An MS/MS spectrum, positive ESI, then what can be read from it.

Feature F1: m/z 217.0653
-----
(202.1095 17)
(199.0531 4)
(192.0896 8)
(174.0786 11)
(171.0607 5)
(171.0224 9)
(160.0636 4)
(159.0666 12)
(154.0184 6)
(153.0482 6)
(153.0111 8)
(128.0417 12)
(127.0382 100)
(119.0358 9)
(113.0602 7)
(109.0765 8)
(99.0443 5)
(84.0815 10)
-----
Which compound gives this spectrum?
By mass alone: 109.0765 C6H9N2+, 84.0815 C5H10N+. Retention 0.7 min.

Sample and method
Species: Kyphosus
MS platform: maXis
Gut section: hindgut 2
Material: gut digesta
Method: polar C18, ESI positive, DDA, maXis HD
Extract: 50% MeOH/H2O
Data set: Fishgut Samples from Kona June 2019
MassIVE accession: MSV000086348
